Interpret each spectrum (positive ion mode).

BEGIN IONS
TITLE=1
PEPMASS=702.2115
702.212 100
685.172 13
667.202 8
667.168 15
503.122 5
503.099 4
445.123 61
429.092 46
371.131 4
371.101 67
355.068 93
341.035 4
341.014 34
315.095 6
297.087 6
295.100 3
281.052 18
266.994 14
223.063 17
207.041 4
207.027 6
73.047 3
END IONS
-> Candidate ion formulas, none certain: C32H36N3O15+ 0.09. Observed at 287 s.

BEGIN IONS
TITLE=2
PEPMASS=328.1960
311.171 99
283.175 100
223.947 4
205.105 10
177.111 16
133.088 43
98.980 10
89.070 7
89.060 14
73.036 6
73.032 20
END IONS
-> Mass differences fit NH3 to 311.171. Fragments with one fitting formula: 89.060 C4H9O2+. Observed at 288 s.

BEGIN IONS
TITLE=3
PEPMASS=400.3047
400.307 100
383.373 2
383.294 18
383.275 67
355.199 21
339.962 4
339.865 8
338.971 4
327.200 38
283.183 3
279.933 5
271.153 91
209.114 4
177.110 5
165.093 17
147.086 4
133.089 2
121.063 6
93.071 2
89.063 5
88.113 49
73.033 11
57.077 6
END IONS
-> Ion formula probably C22H42NO5+. The call may need more than this one scan. Observed at 291 s.

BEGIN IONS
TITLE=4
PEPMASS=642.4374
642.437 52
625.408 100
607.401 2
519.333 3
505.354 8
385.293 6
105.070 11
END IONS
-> Ion formula probably C38H60NO7+. Confidence 0.51. Observed at 294 s.
Chance of each structure for C38H56O7 [M+NH4]+: CCCCCCCCCCCCCCCC(=O)OCC(O)C1OC(c2ccc(C)cc2)OC2COC(c3ccc(C)cc3)OC21 (in silico), p=0.10; not listed, p=0.90
Fragment ions: 105.070: C8H9+; 505.354: C30H49O6+ loss of C8H11NO; 625.408: C38H57O7+ loss of NH3; 642.437: precursor

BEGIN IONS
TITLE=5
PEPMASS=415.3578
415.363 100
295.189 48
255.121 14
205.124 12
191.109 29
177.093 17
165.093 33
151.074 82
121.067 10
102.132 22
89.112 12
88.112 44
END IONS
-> Ion formula probably C28H47O2+. This scan alone may not settle the call. Observed at 295 s.

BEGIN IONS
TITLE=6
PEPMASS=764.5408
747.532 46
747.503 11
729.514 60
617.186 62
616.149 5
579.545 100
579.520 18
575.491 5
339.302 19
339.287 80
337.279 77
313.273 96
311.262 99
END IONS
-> Composition C40H79NO10P+; not identified further. Observed at 297 s.

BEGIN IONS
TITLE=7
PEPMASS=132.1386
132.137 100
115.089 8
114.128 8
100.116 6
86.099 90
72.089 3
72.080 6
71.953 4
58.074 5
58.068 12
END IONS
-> Fragments with one fitting formula: 114.128 C7H16N+, 72.080 C4H10N+. Observed at 298 s.

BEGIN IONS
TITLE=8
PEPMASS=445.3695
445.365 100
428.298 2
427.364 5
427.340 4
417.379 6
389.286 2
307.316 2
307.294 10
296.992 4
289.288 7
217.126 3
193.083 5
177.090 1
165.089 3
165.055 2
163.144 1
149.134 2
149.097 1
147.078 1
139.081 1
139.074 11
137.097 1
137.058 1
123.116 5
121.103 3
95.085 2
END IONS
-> Fragments with one fitting formula: 163.144 C7H19N2O2+, 149.097 C10H13O+, 137.097 C9H13O+, 123.116 C9H15+, 95.085 C7H11+. Observed at 299 s.

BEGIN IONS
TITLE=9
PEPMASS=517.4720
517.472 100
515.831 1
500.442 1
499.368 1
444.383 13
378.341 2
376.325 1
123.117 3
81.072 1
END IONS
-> Candidate ion formulas, none certain: C33H61N2O2+ 0.88. The first would be C33H60N2O2 as [M+H]+. If C33H61N2O2+: main product ions: 444.383 C29H50NO2+, 123.117 C9H15+. Observed at 299 s.

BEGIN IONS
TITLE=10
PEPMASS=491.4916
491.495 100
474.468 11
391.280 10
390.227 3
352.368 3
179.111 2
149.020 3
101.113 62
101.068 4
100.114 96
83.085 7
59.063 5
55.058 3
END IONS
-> Mass differences fit NH3 to 474.468. Fragments with one fitting formula: 83.085 C6H11+. Observed at 302 s.

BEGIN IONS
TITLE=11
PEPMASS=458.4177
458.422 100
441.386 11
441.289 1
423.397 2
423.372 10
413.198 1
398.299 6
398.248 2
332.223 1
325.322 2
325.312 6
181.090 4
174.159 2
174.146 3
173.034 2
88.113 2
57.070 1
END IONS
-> Ion formula probably C27H56NO4+. This scan alone may not settle the call. Observed at 304 s.

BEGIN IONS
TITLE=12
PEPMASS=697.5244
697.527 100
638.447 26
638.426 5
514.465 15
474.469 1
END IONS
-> Ion formula probably C37H75N2NaO6P+. This scan alone may not settle the call. Observed at 310 s.

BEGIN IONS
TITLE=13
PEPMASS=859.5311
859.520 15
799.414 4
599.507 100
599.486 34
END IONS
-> Ion formula probably C45H80O13P+. This scan alone may not settle the call. Observed at 310 s.

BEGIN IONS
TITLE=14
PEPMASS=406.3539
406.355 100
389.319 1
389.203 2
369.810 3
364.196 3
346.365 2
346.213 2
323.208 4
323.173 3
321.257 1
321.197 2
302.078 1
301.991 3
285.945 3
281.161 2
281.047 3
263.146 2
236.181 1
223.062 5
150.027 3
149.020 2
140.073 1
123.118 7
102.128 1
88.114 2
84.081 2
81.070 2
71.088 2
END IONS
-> Fragments with one fitting formula: 123.118 C9H15+, 102.128 C6H16N+, 84.081 C5H10N+, 81.070 C6H9+. Possible markers: 84.081 (lysine or pipecolate immonium). Observed at 312 s.

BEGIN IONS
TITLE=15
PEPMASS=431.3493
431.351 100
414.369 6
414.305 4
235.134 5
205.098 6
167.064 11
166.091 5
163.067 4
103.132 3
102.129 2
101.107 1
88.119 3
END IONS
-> Ion formula probably C28H47O3+. This scan alone may not settle the call. Observed at 316 s.

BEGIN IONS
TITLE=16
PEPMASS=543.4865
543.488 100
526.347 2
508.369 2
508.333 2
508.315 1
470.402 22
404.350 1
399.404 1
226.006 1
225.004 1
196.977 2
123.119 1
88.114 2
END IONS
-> Candidate ion formulas, none certain: C35H63N2O2+ 0.14. Observed at 316 s.

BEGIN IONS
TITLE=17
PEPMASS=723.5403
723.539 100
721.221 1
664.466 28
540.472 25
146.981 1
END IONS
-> Tentatively the lipid SM 34:2;O2 (C39H77N2O6P, [M+Na]+). Confidence 0.55. Observed at 317 s.
Fragment ions: 664.466: C36H68NNaO6P+ loss of C3H9N; 723.539: precursor

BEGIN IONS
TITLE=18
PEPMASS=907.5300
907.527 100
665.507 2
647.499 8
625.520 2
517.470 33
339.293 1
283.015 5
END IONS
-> Composition C47H81NaO13P+; not identified further. Another ion of the same compound would help confirm this. Observed at 318 s.

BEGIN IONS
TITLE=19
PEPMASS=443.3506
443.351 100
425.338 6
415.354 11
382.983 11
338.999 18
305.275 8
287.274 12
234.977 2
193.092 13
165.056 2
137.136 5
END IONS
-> Ion formula probably C29H47O3+. Observed at 319 s.

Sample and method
Organism or sample type: Homo sapiens
Sample metadata: treatment: one hour after acute exercise; method: QTOF positive mode; material: subcutaneous adipose tissue
Data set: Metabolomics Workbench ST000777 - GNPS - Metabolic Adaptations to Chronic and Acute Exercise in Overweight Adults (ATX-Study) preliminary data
